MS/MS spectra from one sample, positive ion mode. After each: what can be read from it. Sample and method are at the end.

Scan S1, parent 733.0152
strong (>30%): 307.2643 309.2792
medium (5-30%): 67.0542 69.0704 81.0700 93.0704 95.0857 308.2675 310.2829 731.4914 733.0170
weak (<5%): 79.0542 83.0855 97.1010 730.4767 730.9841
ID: Low-mass fragments fit 95.0857 C7H11+, 93.0704 C7H9+, 81.0700 C6H9+, 69.0704 C5H9+, 67.0542 C5H7+. Retention time: 25.1 min.

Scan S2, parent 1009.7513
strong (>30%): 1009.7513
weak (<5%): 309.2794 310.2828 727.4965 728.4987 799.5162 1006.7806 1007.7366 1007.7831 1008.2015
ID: Best ion formula, uncertain: C56H106NaO13+. A better scan would help confirm this. Retention time: 25.2 min.

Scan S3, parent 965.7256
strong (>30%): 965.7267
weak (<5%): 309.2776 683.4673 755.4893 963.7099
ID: Best ion formula, uncertain: C54H102NaO12+. A better scan would help confirm this. Retention time: 25.2 min.

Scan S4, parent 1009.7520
strong (>30%): 1009.7535 [C56H106NaO13+ precursor]
weak (<5%): 309.2783 [C20H37O2+] 310.2831 727.4969 728.5008 799.5172 [C41H76NaO13+] 800.5209
ID: Ion C56H106NaO13+, likely [M+Na]+ of C56H106O13; structure open. Retention time: 25.2 min.
Possible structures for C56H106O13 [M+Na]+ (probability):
- CCCCCCCCC=CCCCCCCCC(=O)OCCOCCOCCOCCOCCOCCOCCOCCOCCOCCOC(=O)CCCCCCCC=CCCCCCCCC (in silico), p=20%
- none of these, p=80%

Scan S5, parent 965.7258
strong (>30%): 965.7266 [C54H102NaO12+ precursor]
weak (<5%): 309.2797 [C20H37O2+] 310.2815 683.4706 755.4916 [C39H72NaO12+]
ID: Likely CCCCCCCCC=CCCCCCCCC(=O)OCCOCCOCCOCCOCCOCCOCCOCCOCCOC(=O)CCCCCCCC=CCCCCCCCC or a close isomer (C54H102O12, [M+Na]+). Retention time: 25.2 min.
Possible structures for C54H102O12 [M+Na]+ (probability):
- CCCCCCCCC=CCCCCCCCC(=O)OCCOCCOCCOCCOCCOCCOCCOCCOCCOC(=O)CCCCCCCC=CCCCCCCCC, p=72%
- none of these, p=28%

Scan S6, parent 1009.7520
strong (>30%): 1009.7529 [C56H106NaO13+ precursor]
weak (<5%): 309.2799 [C20H37O2+] 310.2831 727.4958 [C38H72NaO11+] 728.4991 799.5169 [C41H76NaO13+]
ID: Ion C56H106NaO13+, likely [M+Na]+ of C56H106O13; structure open. Retention time: 25.2 min.
Possible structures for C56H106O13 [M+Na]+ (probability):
- CCCCCCCCC=CCCCCCCCC(=O)OCCOCCOCCOCCOCCOCCOCCOCCOCCOCCOC(=O)CCCCCCCC=CCCCCCCCC (in silico), p=20%
- none of these, p=80%

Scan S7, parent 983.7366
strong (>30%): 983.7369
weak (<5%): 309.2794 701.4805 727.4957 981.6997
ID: Best ion formula, uncertain: C54H104NaO13+. Another ion of the same compound would help confirm this. Retention time: 25.2 min.

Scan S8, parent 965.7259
strong (>30%): 965.7252 [C54H102NaO12+ precursor]
weak (<5%): 683.4701 [C36H68NaO10+] 684.4716 755.4901 [C39H72NaO12+]
ID: [M+Na]+ of C54H102O12; a weak lead is CCCCCCCCC=CCCCCCCCC(=O)OCCOCCOCCOCCOCCOCCOCCOCCOCCOC(=O)CCCCCCCC=CCCCCCCCC or something close to it. A better scan would help confirm this. Retention time: 25.3 min.
Possible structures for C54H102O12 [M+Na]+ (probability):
- CCCCCCCCC=CCCCCCCCC(=O)OCCOCCOCCOCCOCCOCCOCCOCCOCCOC(=O)CCCCCCCC=CCCCCCCCC, p=67%
- none of these, p=33%

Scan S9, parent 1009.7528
strong (>30%): 1009.7507 [C56H106NaO13+ precursor]
weak (<5%): 309.2791 [C20H37O2+] 310.2815 727.4954 [C38H72NaO11+] 728.4984 799.5156 [C41H76NaO13+] 813.5306 [C42H78NaO13+]
ID: Ion C56H106NaO13+, likely [M+Na]+ of C56H106O13; structure open. Retention time: 25.3 min.
Possible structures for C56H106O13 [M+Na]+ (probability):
- CCCCCCCCC=CCCCCCCCC(=O)OCCOCCOCCOCCOCCOCCOCCOCCOCCOCCOC(=O)CCCCCCCC=CCCCCCCCC (in silico), p=20%
- none of these, p=80%

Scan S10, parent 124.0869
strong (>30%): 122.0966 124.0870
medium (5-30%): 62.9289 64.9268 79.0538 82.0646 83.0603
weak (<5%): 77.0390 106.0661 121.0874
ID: Best ion formula, uncertain: C6H10N3+. Retention time: 25.5 min.

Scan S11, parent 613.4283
strong (>30%): 613.4287 [C32H62NaO9+ precursor]
medium (5-30%): 309.2793 [C20H37O2+]
weak (<5%): 69.0696 [C5H9+] 81.0696 [C6H9+] 83.0854 [C6H11+] 121.1008 [C9H13+] 265.2524 [C18H33O+] 283.2623 [C18H35O2+] 310.2823
ID: Ion C32H62NaO9+, likely [M+Na]+ of C32H62O9; structure open. Retention time: 25.5 min.
Possible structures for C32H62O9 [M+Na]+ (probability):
- CCCCCCCCC=CCCCCCCCC(=O)OCCOCCOCCOCCOCCOCCOCCO (in silico), p=20%
- none of these, p=80%

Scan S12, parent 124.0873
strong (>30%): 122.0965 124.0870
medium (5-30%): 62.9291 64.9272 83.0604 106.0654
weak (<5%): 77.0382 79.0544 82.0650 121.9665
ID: Best ion formula, uncertain: C6H10N3+. Retention time: 25.5 min.

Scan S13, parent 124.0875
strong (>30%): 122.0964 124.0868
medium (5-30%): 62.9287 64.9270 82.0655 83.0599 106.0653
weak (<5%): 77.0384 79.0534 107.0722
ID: Best ion formula, uncertain: C6H10N3+. Retention time: 25.5 min.

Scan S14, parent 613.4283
strong (>30%): 613.4288 [C32H62NaO9+ precursor]
medium (5-30%): 309.2794 [C20H37O2+]
weak (<5%): 67.0541 [C5H7+] 69.0698 [C5H9+] 83.0851 [C6H11+] 95.0856 [C7H11+] 283.2629 [C18H35O2+] 310.2829
ID: Ion C32H62NaO9+, likely [M+Na]+ of C32H62O9; structure open. Retention time: 25.6 min.
Possible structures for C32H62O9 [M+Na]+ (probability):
- CCCCCCCCC=CCCCCCCCC(=O)OCCOCCOCCOCCOCCOCCOCCO (in silico), p=20%
- none of these, p=80%

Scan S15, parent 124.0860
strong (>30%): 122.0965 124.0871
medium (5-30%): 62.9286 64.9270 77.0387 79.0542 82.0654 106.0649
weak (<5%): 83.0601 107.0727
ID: Low-mass fragments fit 83.0601 C4H7N2+, 82.0654 C5H8N+, 79.0542 C6H7+, 77.0387 C6H5+. Retention time: 25.6 min.

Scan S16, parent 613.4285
strong (>30%): 613.4291 [C32H62NaO9+ precursor]
medium (5-30%): 309.2798 [C20H37O2+]
weak (<5%): 69.0695 [C5H9+] 95.0862 [C7H11+] 283.2635 [C18H35O2+] 310.2825
ID: Ion C32H62NaO9+, likely [M+Na]+ of C32H62O9; structure open. Retention time: 25.6 min.
Possible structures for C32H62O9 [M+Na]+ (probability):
- CCCCCCCCC=CCCCCCCCC(=O)OCCOCCOCCOCCOCCOCCOCCO (in silico), p=20%
- none of these, p=80%

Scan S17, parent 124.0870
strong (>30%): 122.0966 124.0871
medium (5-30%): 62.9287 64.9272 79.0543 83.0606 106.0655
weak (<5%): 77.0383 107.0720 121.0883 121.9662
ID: Best ion formula, uncertain: C6H10N3+. Retention time: 25.6 min.

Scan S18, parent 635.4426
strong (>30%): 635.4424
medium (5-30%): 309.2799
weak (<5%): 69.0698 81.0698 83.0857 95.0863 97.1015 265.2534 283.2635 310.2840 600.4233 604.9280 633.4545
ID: Low-mass fragments fit 83.0857 C6H11+, 81.0698 C6H9+, 69.0698 C5H9+. Retention time: 25.6 min.

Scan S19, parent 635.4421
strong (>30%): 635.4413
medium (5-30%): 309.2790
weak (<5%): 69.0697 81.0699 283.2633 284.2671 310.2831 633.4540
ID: Low-mass fragments fit 81.0699 C6H9+, 69.0697 C5H9+. Retention time: 25.6 min.

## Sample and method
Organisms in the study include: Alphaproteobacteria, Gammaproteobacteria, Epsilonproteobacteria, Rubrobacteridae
Acquired on: maXis
Method: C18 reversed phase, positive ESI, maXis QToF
Material: bacterial cells
Extract: acetone extract of biomass
Project: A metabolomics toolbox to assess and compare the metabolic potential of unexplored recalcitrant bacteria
